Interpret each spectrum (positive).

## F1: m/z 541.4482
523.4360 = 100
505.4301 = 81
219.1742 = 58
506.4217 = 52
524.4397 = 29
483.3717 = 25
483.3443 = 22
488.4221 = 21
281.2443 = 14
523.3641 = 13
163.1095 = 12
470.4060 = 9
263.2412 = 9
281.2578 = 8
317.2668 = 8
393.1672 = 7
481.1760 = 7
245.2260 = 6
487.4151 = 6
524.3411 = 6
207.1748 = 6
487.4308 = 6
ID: Best ion formula, uncertain: C32H61O6+. This scan alone may not settle the call. Retention 1.9 min.

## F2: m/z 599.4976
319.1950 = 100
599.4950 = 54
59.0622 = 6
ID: Best ion formula, uncertain: C34H67N2O6+. This ion alone may not settle the call. Retention 1.9 min.

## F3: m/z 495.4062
495.4034 = 100 "C30H55O5+ (precursor)"
477.3949 = 49 "C30H53O4+ (loss of H2O)"
459.3836 = 42 "C30H51O3+ (loss of 2 H2O)"
441.3735 = 33 "C30H49O2+ (loss of 3 H2O)"
435.1631 = 11
417.3663 = 7
477.1838 = 7
423.3604 = 7 "C30H47O+ (loss of H8O4)"
477.2246 = 5
431.3797 = 5
335.2639 = 5
417.3835 = 4
393.3761 = 4
442.3470 = 4
317.2440 = 3
377.3026 = 3 "C24H41O3+ (loss of C6H14O2)"
135.1116 = 3
133.1022 = 3
478.3960 = 3
149.1310 = 3 "C11H17+"
347.3021 = 2
147.1221 = 2
ID: Ion C30H55O5+, likely [M+H]+ of C30H54O5; structure open. This scan alone may not settle the call. (p = 0.73). Retention 1.9 min.

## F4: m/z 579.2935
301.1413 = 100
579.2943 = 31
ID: Best ion formula, uncertain: C32H44NaO8+. (p = 0.72). Retention 1.9 min.

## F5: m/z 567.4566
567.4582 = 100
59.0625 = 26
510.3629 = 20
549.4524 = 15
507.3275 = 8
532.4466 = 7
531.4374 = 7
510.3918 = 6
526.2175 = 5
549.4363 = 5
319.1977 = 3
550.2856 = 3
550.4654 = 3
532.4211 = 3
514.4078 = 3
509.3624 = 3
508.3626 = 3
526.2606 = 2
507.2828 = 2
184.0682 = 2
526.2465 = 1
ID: Best ion formula, uncertain: C29H63N2O8+. This ion alone may not settle the call. Retention 2.0 min.

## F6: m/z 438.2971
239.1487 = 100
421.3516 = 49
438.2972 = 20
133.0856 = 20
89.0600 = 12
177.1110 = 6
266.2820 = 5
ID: Best ion formula, uncertain: C21H45NO6P+. Retention 2.0 min.

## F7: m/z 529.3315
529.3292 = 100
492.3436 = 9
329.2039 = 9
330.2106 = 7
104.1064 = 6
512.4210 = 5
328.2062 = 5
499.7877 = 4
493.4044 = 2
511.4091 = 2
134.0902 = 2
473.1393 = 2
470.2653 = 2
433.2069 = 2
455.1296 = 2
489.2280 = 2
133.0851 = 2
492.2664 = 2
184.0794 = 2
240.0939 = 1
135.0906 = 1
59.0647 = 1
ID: Fragments with one fitting formula: 104.1064 C5H14NO+. No formula scored well. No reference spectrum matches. Retention 2.0 min.

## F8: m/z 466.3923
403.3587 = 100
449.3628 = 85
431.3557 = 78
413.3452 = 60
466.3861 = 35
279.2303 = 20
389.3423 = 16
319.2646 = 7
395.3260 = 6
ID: Precursor loses NH3 to 449.3628, H2O + NH3 to 431.3557. No formula scored well. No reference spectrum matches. Retention 2.0 min.

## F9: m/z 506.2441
377.0920 = 100 "C15H23O7P2+ (loss of C8H19N)"
489.2172 = 92 "C23H39O7P2+ (loss of NH3)"
433.1549 = 60 "C19H31O7P2+ (loss of C4H11N)"
321.0289 = 35 "C11H15O7P2+ (loss of C12H27N)"
506.2441 = 29 "C23H42NO7P2+ (precursor)"
147.0201 = 9 "C5H8O3P+"
ID: Ion C23H42NO7P2+, likely [M+NH4]+ of C23H38O7P2; structure open. (p = 0.81). Retention 2.0 min.
Chance of each structure for C23H38O7P2 [M+NH4]+: CC(C)(C)c1cc(C(C)(C)C)c(OP2OCC3(CO2)COP(=O)(O)OC3)c(C(C)(C)C)c1 (in silico): 0.18; none of these: 0.82

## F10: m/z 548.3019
531.2726 = 100 "C33H39O6+ (loss of NH3)"
119.0851 = 58 "C9H11+"
548.2963 = 34 "C33H42NO6+ (precursor)"
397.2011 = 28 "C24H29O5+ (loss of C9H13NO)"
263.1273 = 27 "C15H19O4+"
133.0642 = 17 "C9H9O+"
411.1801 = 16 "C24H27O6+ (loss of C9H15N)"
307.1175 = 10 "C16H19O6+"
235.1475 = 6 "C18H19+"
ID: Ion C33H42NO6+, likely [M+NH4]+ of C33H38O6; structure open. (p = 0.90). Retention 2.1 min.

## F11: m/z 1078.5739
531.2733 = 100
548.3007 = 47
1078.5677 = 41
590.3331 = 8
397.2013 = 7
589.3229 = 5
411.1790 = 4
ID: Best ion formula, uncertain: C66H80NO12+. This ion alone may not settle the call. Much of the strong signal is not assigned to this ion. Retention 2.1 min.

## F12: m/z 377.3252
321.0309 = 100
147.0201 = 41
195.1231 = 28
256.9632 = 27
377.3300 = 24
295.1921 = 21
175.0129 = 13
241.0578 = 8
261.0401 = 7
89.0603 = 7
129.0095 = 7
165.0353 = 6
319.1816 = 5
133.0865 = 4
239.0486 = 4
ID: Best ion formula, uncertain: C21H45O5+. Retention 2.1 min.

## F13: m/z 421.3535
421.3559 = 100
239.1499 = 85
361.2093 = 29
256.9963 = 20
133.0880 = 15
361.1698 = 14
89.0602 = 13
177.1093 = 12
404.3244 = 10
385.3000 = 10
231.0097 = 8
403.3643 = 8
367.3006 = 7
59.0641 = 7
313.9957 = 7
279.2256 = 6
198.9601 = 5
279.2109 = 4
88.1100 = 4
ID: Precursor loses NH3 to 404.3244. Fragments with one fitting formula: 89.0602 C4H9O2+. No formula scored well. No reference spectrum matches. Retention 2.1 min.

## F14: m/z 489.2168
377.0927 = 100 "C15H23O7P2+ (loss of C8H16)"
489.2181 = 70 "C23H39O7P2+ (precursor)"
433.1553 = 48 "C19H31O7P2+ (loss of C4H8)"
321.0292 = 41 "C11H15O7P2+ (loss of C12H24)"
147.0202 = 13 "C5H8O3P+"
ID: Best ion formula, uncertain: C23H39O7P2+. This ion alone may not settle the call. (p = 0.64). Retention 2.1 min.

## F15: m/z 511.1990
511.1999 = 100 "C23H38NaO7P2+ (precursor)"
455.1351 = 33 "C19H30NaO7P2+ (loss of C4H8)"
184.0725 = 5 "C9H12O4+•"
493.3552 = 2
ID: Ion C23H38NaO7P2+, likely [M+Na]+ of C23H38O7P2; structure open. This ion alone may not settle the call. (p = 0.74). Retention 2.1 min.

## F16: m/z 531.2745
531.2743 = 100 "C33H39O6+ (precursor)"
119.0854 = 69 "C9H11+"
133.0643 = 16 "C9H9O+"
397.2014 = 15 "C24H29O5+ (loss of C9H10O)"
411.1807 = 12 "C24H27O6+ (loss of C9H12)"
263.1274 = 9 "C15H19O4+"
307.1170 = 8 "C16H19O6+"
235.1472 = 5 "C18H19+"
243.1018 = 3 "C15H15O3+"
ID: Best ion formula, uncertain: C33H39O6+. This ion alone may not settle the call. (p = 0.87). Retention 2.1 min.

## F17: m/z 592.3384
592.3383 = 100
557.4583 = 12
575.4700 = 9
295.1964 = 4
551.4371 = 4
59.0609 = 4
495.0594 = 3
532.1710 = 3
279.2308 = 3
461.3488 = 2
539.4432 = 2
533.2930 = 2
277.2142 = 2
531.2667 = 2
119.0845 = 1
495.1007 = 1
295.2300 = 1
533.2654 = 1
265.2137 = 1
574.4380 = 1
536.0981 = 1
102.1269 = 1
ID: Fragments with one fitting formula: 102.1269 C6H16N+, 59.0609 C2H7N2+. No formula scored well. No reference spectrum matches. Retention 2.1 min.

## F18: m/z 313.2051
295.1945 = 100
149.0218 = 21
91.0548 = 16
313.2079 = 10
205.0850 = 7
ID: Precursor loses H2O to 295.1945. Fragments with one fitting formula: 91.0548 C7H7+. Candidate ion formulas, none certain: C16H30N2O2P+ (score 0.20, explains 64%). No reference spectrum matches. Retention 2.3 min.

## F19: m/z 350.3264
151.0955 = 100 "C6H15O4+ (loss of C13H29N)"
333.2990 = 45 "C19H41O4+ (loss of NH3)"
350.3270 = 41 "C19H44NO4+ (precursor)"
89.0600 = 22
133.0857 = 8
ID: Tentatively 2-[2-(2-tridecoxyethoxy)ethoxy]ethanol, CCCCCCCCCCCCCOCCOCCOCCO or a related isomer (C19H40O4, [M+NH4]+). Class: Organooxygen compounds. (p = 0.51). Retention 2.3 min.
Chance of each structure for C19H40O4 [M+NH4]+: 2-[2-(2-tridecoxyethoxy)ethoxy]ethanol, CCCCCCCCCCCCCOCCOCCOCCO: 0.51; none of these: 0.49

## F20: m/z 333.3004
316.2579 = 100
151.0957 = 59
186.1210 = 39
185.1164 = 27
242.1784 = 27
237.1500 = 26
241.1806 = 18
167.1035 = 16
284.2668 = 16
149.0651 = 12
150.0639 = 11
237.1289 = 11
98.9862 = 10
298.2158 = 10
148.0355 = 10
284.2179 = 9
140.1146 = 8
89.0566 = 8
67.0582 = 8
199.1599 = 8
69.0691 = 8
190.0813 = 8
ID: Best ion formula, uncertain: C19H41O4+. Retention 2.3 min.

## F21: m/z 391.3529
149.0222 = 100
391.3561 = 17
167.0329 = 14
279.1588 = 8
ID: Ion formula C21H47N2O4+; adduct and structure open. This ion alone may not settle the call. Retention 2.3 min.

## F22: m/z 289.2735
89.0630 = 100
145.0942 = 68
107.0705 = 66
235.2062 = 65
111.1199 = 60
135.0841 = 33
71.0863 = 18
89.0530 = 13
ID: Fragments with one fitting formula: 107.0705 C4H11O3+, 71.0863 C5H11+. No formula scored well. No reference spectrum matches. Retention 2.3 min.

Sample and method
Source: Homo sapiens
Study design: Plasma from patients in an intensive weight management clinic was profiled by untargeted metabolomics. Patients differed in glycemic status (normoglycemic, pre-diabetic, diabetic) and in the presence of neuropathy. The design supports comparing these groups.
Neuropathy: no neuropathy
Material: plasma
Clinical group: Diabetic
Method: reversed-phase LC-MS QTOF positive mode
Project: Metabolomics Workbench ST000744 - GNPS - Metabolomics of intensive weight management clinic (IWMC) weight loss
